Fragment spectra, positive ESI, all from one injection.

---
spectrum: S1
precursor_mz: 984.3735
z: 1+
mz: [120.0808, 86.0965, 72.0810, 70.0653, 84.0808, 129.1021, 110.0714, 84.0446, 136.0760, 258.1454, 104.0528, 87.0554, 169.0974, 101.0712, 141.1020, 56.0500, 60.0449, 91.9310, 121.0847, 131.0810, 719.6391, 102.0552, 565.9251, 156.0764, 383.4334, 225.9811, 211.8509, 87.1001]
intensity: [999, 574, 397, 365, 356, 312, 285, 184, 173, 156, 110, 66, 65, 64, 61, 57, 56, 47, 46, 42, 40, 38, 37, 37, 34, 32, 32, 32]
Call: Small ions: 169.0974 C8H13N2O2+, 141.1020 C7H13N2O+, 136.0760 C8H10NO+, 129.1021 C6H13N2O+, 120.0808 C8H10N+, 110.0714 C5H8N3+, 101.0712 C4H9N2O+, 87.0554 C3H7N2O+, 86.0965 C5H12N+, 84.0808 C5H10N+, 84.0446 C4H6NO+, 72.0810 C4H10N+, 70.0653 C4H8N+, 60.0449 C2H6NO+, 56.0500 C3H6N+. No formula scored well. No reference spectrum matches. RT = 285 s

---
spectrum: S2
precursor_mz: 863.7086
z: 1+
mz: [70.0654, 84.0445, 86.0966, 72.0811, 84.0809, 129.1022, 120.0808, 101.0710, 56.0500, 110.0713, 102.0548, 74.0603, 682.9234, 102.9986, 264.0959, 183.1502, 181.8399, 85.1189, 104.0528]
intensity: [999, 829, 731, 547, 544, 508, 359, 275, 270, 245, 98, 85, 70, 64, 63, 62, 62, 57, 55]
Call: Small ions: 129.1022 C6H13N2O+, 120.0808 C8H10N+, 110.0713 C5H8N3+, 102.0548 C4H8NO2+, 101.0710 C4H9N2O+, 86.0966 C5H12N+, 84.0809 C5H10N+, 84.0445 C4H6NO+, 74.0603 C3H8NO+, 72.0811 C4H10N+, 70.0654 C4H8N+, 56.0500 C3H6N+. No formula scored well. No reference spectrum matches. RT = 329 s

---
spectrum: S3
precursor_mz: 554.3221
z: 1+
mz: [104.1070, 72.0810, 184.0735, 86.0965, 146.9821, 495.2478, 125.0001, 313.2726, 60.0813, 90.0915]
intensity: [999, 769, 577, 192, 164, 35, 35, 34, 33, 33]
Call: Small ions: 104.1070 C5H14NO+, 86.0965 C5H12N+, 72.0810 C4H10N+. No formula scored well. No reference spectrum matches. RT = 368 s

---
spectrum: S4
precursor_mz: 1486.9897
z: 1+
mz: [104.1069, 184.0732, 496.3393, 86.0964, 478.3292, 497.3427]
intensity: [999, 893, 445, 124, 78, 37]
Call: Small ions: 104.1069 C5H14NO+, 86.0964 C5H12N+. No formula scored well. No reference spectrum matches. RT = 377 s

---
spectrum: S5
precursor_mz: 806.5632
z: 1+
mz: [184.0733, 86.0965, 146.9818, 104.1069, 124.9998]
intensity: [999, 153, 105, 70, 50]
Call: Small ions: 104.1069 C5H14NO+, 86.0965 C5H12N+. No formula scored well. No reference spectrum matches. RT = 379 s

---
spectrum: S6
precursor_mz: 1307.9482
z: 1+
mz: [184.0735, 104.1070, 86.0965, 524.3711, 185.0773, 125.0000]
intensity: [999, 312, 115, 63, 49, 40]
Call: Small ions: 104.1070 C5H14NO+, 86.0965 C5H12N+. No formula scored well. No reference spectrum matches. RT = 416 s

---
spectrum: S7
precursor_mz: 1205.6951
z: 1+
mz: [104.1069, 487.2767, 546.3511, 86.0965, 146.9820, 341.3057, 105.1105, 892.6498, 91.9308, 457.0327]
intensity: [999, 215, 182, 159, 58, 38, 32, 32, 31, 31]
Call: Small ions: 104.1069 C5H14NO+, 86.0965 C5H12N+. No formula scored well. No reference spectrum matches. RT = 417 s

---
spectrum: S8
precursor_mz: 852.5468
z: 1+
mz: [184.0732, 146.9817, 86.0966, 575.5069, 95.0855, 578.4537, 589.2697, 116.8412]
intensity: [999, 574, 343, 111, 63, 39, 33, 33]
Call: Small ions: 95.0855 C7H11+, 86.0966 C5H12N+. No formula scored well. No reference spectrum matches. RT = 491 s
